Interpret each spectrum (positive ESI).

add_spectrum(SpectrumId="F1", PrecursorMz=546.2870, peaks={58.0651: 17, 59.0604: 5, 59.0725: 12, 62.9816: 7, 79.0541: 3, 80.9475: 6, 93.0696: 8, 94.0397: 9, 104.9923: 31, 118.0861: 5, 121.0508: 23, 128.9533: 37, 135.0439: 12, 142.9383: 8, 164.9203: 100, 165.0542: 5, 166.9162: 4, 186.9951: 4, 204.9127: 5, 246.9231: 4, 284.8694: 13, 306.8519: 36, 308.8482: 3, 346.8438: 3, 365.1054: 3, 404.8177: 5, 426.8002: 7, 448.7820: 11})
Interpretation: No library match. Formula: undetermined. By mass alone: 118.0861 C5H12NO2+, 94.0397 C4H4N3+, 93.0696 C7H9+, 59.0604 C2H7N2+, 58.0651 C3H8N+. Retention 65 s.

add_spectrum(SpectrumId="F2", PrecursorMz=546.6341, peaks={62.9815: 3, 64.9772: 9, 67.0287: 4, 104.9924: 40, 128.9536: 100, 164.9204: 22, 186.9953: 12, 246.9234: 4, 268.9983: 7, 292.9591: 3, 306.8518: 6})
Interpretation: Reads as inorganic or metal-containing ion. Retention 90 s.

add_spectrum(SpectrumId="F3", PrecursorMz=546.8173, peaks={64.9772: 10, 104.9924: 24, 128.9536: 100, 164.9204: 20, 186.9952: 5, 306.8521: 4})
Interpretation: Reads as inorganic or metal-containing ion. Retention 94 s.

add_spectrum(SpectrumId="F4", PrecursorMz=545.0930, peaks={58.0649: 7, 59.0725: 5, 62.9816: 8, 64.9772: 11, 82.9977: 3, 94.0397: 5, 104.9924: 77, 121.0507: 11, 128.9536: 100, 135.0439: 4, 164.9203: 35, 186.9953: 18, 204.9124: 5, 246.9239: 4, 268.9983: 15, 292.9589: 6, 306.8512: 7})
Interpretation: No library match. Formula: undetermined. By mass alone: 94.0397 C4H4N3+, 58.0649 C3H8N+. Retention 97 s.

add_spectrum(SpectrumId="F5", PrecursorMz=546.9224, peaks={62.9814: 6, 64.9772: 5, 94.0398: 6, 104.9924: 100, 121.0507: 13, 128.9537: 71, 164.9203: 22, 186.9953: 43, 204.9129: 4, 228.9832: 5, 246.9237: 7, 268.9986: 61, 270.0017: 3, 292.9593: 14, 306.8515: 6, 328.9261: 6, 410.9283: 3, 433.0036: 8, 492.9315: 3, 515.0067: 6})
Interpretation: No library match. Formula: undetermined. By mass alone: 94.0398 C4H4N3+. Retention 88 s.

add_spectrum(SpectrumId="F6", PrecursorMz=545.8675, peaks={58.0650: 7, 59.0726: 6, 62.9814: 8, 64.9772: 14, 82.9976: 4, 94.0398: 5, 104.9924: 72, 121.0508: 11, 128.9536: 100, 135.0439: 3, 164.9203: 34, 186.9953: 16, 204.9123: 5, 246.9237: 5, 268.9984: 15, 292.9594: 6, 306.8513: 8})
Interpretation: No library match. Formula: undetermined. By mass alone: 58.0650 C3H8N+. Retention 97 s.

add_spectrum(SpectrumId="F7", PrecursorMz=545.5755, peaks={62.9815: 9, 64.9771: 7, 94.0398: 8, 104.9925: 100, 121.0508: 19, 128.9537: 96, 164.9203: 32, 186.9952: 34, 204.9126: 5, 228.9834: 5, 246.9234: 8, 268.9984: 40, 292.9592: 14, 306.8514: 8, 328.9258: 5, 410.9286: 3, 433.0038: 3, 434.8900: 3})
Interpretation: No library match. Formula: undetermined. By mass alone: 94.0398 C4H4N3+. Retention 90 s.

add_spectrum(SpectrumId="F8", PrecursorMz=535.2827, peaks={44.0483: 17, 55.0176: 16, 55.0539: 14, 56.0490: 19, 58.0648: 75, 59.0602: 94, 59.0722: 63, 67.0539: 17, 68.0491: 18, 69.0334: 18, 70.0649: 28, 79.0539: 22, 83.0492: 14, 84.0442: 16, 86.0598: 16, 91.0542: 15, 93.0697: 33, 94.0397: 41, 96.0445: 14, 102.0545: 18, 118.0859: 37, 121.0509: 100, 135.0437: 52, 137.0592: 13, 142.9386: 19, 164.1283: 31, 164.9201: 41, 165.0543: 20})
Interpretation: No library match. Formula: undetermined. By mass alone: 164.1283 C7H18NO3+, 118.0859 C5H12NO2+, 96.0445 C5H6NO+, 94.0397 C4H4N3+, 93.0697 C7H9+, 91.0542 C7H7+, 86.0598 C4H8NO+, 84.0442 C4H6NO+, 83.0492 C5H7O+, 79.0539 C6H7+, 70.0649 C4H8N+, 69.0334 C4H5O+, 68.0491 C4H6N+, 67.0539 C5H7+, 59.0602 C2H7N2+, 58.0648 C3H8N+, 55.0539 C4H7+, 55.0176 C3H3O+. Commonly read as 84.0442 (glutamate or glutamine fragment), 70.0649 (proline immonium), though other structures fit. Retention 63 s.

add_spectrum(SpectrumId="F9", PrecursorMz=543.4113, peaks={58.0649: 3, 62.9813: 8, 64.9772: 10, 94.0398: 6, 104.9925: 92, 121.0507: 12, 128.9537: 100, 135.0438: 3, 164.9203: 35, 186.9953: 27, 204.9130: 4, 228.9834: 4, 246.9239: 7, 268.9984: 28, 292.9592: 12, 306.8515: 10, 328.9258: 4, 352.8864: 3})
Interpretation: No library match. Formula: undetermined. By mass alone: 94.0398 C4H4N3+. Retention 93 s.

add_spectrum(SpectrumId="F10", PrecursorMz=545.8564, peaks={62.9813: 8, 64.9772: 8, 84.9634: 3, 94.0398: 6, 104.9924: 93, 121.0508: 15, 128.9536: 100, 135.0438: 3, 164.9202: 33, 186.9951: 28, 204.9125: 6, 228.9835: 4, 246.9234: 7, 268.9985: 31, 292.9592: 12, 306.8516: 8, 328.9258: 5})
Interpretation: Reads as inorganic or metal-containing ion. Retention 92 s.

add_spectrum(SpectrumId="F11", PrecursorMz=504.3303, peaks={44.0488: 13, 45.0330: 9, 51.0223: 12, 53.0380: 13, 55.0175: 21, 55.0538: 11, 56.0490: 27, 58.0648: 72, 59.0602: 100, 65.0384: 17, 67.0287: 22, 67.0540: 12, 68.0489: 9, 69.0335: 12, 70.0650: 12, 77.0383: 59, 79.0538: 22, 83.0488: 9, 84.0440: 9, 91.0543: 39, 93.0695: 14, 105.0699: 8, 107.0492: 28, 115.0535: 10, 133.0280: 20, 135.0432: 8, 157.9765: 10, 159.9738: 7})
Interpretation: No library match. Formula: undetermined. By mass alone: 107.0492 C7H7O+, 105.0699 C8H9+, 93.0695 C7H9+, 91.0543 C7H7+, 84.0440 C4H6NO+, 83.0488 C5H7O+, 77.0383 C6H5+, 70.0650 C4H8N+, 69.0335 C4H5O+, 67.0540 C5H7+, 67.0287 C3H3N2+, 65.0384 C5H5+, 59.0602 C2H7N2+, 58.0648 C3H8N+, 55.0538 C4H7+, 55.0175 C3H3O+. Commonly read as 91.0543 (benzyl or tropylium), though other structures fit. Retention 61 s.

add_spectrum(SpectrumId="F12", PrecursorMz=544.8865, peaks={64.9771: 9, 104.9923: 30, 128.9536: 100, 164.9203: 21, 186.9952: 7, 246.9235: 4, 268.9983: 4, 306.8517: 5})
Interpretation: Reads as inorganic or metal-containing ion. Retention 92 s.

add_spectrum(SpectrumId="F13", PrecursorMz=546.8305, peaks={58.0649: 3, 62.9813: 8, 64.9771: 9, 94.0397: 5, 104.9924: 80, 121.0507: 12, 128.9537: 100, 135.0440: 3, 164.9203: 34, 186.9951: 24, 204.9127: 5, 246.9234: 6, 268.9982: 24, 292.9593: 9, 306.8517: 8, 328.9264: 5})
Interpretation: Reads as inorganic or metal-containing ion. Retention 94 s.

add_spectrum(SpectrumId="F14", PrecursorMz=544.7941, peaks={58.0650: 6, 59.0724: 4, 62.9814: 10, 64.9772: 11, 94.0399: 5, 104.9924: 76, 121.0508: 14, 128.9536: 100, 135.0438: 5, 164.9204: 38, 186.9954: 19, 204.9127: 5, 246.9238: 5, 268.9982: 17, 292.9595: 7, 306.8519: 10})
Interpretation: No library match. Formula: undetermined. By mass alone: 58.0650 C3H8N+. Retention 96 s.

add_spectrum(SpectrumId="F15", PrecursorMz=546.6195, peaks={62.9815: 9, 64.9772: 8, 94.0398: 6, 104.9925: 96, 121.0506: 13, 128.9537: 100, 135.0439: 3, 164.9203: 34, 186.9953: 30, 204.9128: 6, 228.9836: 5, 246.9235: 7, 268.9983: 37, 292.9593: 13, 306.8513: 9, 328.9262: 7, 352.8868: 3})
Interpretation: Reads as inorganic or metal-containing ion. Retention 91 s.

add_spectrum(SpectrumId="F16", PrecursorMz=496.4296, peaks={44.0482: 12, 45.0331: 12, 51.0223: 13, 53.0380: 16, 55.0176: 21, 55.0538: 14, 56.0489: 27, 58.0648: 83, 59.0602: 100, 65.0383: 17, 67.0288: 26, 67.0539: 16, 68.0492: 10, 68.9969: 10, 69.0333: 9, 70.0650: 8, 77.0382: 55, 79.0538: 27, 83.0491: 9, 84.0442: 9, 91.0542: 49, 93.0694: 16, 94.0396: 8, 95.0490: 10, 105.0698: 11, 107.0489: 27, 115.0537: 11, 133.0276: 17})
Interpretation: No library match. Formula: undetermined. By mass alone: 107.0489 C7H7O+, 105.0698 C8H9+, 95.0490 C6H7O+, 94.0396 C4H4N3+, 91.0542 C7H7+, 84.0442 C4H6NO+, 83.0491 C5H7O+, 79.0538 C6H7+, 77.0382 C6H5+, 70.0650 C4H8N+, 69.0333 C4H5O+, 68.0492 C4H6N+, 67.0539 C5H7+, 67.0288 C3H3N2+, 65.0383 C5H5+, 59.0602 C2H7N2+, 58.0648 C3H8N+, 55.0176 C3H3O+, 45.0331 C2H5O+. Commonly read as 91.0542 (benzyl or tropylium), though other structures fit. Retention 60 s.

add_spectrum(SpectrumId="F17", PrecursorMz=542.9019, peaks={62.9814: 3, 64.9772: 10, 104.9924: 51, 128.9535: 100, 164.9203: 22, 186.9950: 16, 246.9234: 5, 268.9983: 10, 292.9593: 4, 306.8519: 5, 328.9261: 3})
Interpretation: Reads as inorganic or metal-containing ion. Retention 89 s.

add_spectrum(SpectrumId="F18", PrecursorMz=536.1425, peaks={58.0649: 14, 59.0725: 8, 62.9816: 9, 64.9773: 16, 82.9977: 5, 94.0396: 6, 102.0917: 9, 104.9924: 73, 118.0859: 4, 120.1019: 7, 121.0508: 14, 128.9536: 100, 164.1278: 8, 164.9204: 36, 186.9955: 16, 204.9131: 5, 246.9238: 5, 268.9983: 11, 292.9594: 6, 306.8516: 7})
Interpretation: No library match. Formula: undetermined. By mass alone: 164.1278 C7H18NO3+, 120.1019 C5H14NO2+, 102.0917 C5H12NO+, 94.0396 C4H4N3+, 58.0649 C3H8N+. Retention 99 s.

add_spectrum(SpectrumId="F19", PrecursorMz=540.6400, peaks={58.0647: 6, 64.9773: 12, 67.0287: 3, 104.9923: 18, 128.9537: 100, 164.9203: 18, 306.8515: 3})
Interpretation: Reads as inorganic or metal-containing ion. Retention 98 s.

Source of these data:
Species named by the depositors: Water
Preparation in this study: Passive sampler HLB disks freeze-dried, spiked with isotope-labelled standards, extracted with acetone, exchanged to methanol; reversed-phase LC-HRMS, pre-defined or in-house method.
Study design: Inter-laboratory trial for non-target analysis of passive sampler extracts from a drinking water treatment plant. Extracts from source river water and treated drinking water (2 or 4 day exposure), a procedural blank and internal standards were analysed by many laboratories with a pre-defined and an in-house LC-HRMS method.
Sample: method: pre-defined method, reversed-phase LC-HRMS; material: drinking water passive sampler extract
Tags: Network
